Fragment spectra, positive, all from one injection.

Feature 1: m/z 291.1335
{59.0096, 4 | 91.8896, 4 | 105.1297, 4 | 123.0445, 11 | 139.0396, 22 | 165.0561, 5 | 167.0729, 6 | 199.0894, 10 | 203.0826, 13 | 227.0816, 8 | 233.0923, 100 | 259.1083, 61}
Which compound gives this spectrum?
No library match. Ranked ion formulas (unconfirmed): C15H19N2O4+ (score 0.79, explains 75%). If right, neutral C15H18N2O4, [M+H]+. Under C15H19N2O4+: main product ions: 259.1083 C14H15N2O3+, 233.0923 C12H13N2O3+, 227.0816 C13H11N2O2+, 203.0826 C11H11N2O2+, 139.0396 C7H7O3+, 123.0445 C7H7O2+. Neutral losses: CH4O to 259.1083. RT 0.6 min.

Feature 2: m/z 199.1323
{71.0494, 38 C4H7O+ | 83.0492, 12 C5H7O+ | 93.0697, 48 C7H9+ | 95.0490, 98 C6H7O+ | 95.0854, 11 C7H11+ | 97.0648, 17 C6H9O+ | 99.0440, 15 C5H7O2+ | 107.0855, 22 C8H11+ loss of C3H8O3 | 109.0645, 22 C7H9O+ loss of C4H10O2 | 109.1012, 14 C8H13+ loss of C3H6O3 | 111.0439, 14 C6H7O2+ loss of C5H12O | 111.0802, 34 C7H11O+ loss of C4H8O2 | 113.0596, 32 C6H9O2+ loss of C5H10O | 121.0646, 25 C8H9O+ loss of C3H10O2 | 121.1009, 22 C9H13+ loss of C2H6O3 | 123.0439, 13 | 123.0804, 12 | 135.0804, 42 C9H11O+ loss of C2H8O2 | 135.1169, 12 C10H15+ loss of CH2O2 + H2O | 139.0390, 12 | 139.0751, 29 C8H11O2+ loss of C3H8O | 140.0466, 69 | 153.0907, 29 C9H13O2+ loss of C2H6O | 155.0702, 17 C8H11O3+ loss of C3H8 | 163.0752, 36 | 163.1118, 19 C11H15O+ loss of 2 H2O | 181.0862, 100 | 181.1214, 39}
Identity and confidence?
Likely formula C11H18O3 ([M+H]+, ion C11H19O3+). RT 2.3 min.

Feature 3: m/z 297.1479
{71.0494, 4 C4H7O+ | 93.0698, 4 | 99.0438, 7 C5H7O2+ | 103.0541, 6 C8H7+ | 105.0695, 7 C8H9+ | 107.0490, 48 C7H7O+ | 109.0647, 5 C7H9O+ | 111.0803, 4 | 117.0696, 4 C9H9+ | 121.0646, 5 C8H9O+ | 123.0440, 7 C7H7O2+ | 131.0490, 43 C9H7O+ | 131.0858, 4 | 132.0568, 23 C9H8O+• | 133.0646, 100 C9H9O+ | 145.0648, 4 | 147.0800, 5 C10H11O+ | 149.0597, 6 C9H9O2+ | 159.0801, 8 C11H11O+ | 171.0802, 4 C12H11O+ | 173.0959, 4 C12H13O+ | 177.0907, 12 C11H13O2+ | 185.0959, 4 C13H13O+ | 199.0749, 16 C13H11O2+ loss of C6H10O | 211.0751, 18 C14H11O2+ loss of C5H10O | 225.0905, 9 C15H13O2+ loss of C4H8O | 237.0907, 39 C16H13O2+ loss of C3H8O | 279.1380, 41 C19H19O2+ loss of H2O}
Annotation?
Likely formula C19H20O3 ([M+H]+, ion C19H21O3+). RT 2.5 min.
Candidates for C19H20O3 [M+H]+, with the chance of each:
acerogenin C, O=C1CCCCc2ccc(O)c(c2)Oc2ccc(cc2)CC1 9%
Acerogenin L, O=C1CCCCc2ccc(cc2)Oc2cc(ccc2O)CC1 6%
other 85%

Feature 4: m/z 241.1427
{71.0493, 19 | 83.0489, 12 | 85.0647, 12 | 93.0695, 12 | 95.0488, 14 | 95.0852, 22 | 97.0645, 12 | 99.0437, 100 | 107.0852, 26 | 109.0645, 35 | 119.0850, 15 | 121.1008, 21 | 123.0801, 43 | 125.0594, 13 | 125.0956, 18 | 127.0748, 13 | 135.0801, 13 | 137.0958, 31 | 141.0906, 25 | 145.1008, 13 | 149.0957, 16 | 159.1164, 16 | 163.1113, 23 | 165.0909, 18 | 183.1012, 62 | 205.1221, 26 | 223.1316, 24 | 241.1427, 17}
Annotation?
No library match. No formula scored well. Neutral losses: H2O to 223.1316, 2 H2O to 205.1221, C6H10O4 to 95.0852. By mass alone: 121.1008 C9H13+, 119.0850 C9H11+, 107.0852 C8H11+, 95.0852 C7H11+, 93.0695 C7H9+, 85.0647 C5H9O+, 71.0493 C4H7O+. RT 2.8 min.

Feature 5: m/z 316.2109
{71.0492, 6 C4H7O+ | 95.0492, 3 | 99.0438, 100 C5H7O2+ | 109.0647, 3 | 125.0592, 2 | 135.0800, 3 | 147.0801, 3 | 153.0910, 3 | 159.0808, 2 | 163.0746, 5 C10H11O2+ | 165.0907, 12 C10H13O2+ | 177.0907, 3 | 183.1010, 5 C10H15O3+ | 203.1058, 4 | 209.1165, 2 | 217.1214, 2 | 221.1168, 10 C13H17O3+ loss of C3H13NO2 | 235.1322, 2 | 245.1161, 8 | 245.1523, 4 | 253.1430, 2 | 263.1272, 19 | 263.1628, 6 | 281.1376, 34 | 281.1732, 10 | 299.1504, 3}
What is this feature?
Likely formula C16H26O5 ([M+NH4]+, ion C16H30NO5+). RT 2.8 min.

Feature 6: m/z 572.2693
{107.0488, 4 | 131.0488, 4 | 133.0644, 3 | 151.0748, 4 | 161.0592, 7 C10H9O2+ | 163.0749, 18 C10H11O2+ | 167.0699, 100 C9H11O3+ | 177.0909, 4 | 179.0694, 3 | 181.0493, 10 C9H9O4+ | 181.0852, 10 C10H13O3+ | 187.0747, 3 | 193.0855, 24 C11H13O3+ | 233.1167, 5 C14H17O3+ | 237.1111, 4 | 323.1274, 3 | 355.1519, 10 | 387.1796, 6 | 405.1892, 11}
Which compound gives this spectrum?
[M+NH4]+ of C27H38O12; a weak lead is Ssioriside, COc1cc(CC(CO)C(COC2OCC(O)C(O)C2O)Cc2cc(OC)c(O)c(OC)c2)cc(OC)c1O or something close to it. RT 2.9 min.
Candidates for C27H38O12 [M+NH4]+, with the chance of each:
Ssioriside, COc1cc(CC(CO)C(COC2OCC(O)C(O)C2O)Cc2cc(OC)c(O)c(OC)c2)cc(OC)c1O 69%
other 31%

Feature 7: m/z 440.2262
{107.0487, 3 | 131.0487, 5 C9H7O+ | 133.0647, 3 | 137.0592, 2 | 145.0641, 3 | 147.0437, 2 | 151.0750, 3 | 161.0592, 6 C10H9O2+ | 163.0748, 20 C10H11O2+ | 167.0698, 100 C9H11O3+ | 175.0751, 2 | 177.0902, 4 | 179.0694, 3 | 181.0852, 6 C10H13O3+ | 187.0744, 3 | 193.0853, 23 C11H13O3+ | 201.0905, 2 | 219.1009, 2 | 233.1162, 3 | 237.1115, 3 | 323.1268, 2 | 355.1527, 7 C21H23O5+ loss of CH11NO3 | 387.1790, 3 | 405.1893, 4 C22H29O7+ loss of H2O + NH3}
Which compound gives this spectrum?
Tentatively 5,5'-Dimethoxysecoisolariciresinol, COc1cc(CC(CO)C(CO)Cc2cc(OC)c(O)c(OC)c2)cc(OC)c1O (C22H30O8, [M+NH4]+). Likely class: Dibenzylbutane lignans. RT 3.0 min.
Candidates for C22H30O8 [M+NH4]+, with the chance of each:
5,5'-Dimethoxysecoisolariciresinol, COc1cc(CC(CO)C(CO)Cc2cc(OC)c(O)c(OC)c2)cc(OC)c1O 54%
other 46%

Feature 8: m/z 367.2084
{85.0646, 3 C5H9O+ | 93.0699, 4 C7H9+ | 95.0488, 4 C6H7O+ | 95.0851, 3 C7H11+ | 97.0647, 4 C6H9O+ | 99.0438, 11 C5H7O2+ | 99.0802, 3 C6H11O+ | 101.0595, 3 C5H9O2+ | 109.0645, 6 C7H9O+ | 111.0798, 4 C7H11O+ | 121.0648, 3 C8H9O+ | 123.0803, 6 | 125.0958, 5 C8H13O+ | 135.0799, 4 C9H11O+ | 137.0957, 3 C9H13O+ | 139.0748, 4 C8H11O2+ | 147.1158, 3 | 149.0956, 5 C10H13O+ | 153.0911, 6 C9H13O2+ | 161.0955, 3 C11H13O+ | 165.0904, 3 C10H13O2+ | 167.1063, 3 C10H15O2+ | 183.1004, 3 | 211.1330, 3 C12H19O3+ | 249.1473, 3 C13H22NaO3+ | 331.1884, 3 | 349.1986, 13 C18H30NaO5+ loss of H2O | 367.2089, 100 precursor}
Identity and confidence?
Ion formula probably C18H32NaO6+. RT 3.0 min.

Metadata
Sample origin: Homo sapiens
Acquired on: Q Exactive
Study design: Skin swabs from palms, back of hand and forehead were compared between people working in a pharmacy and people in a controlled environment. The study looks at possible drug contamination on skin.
Run details: material: skin swab
Title: Pharm vs Control Skin study
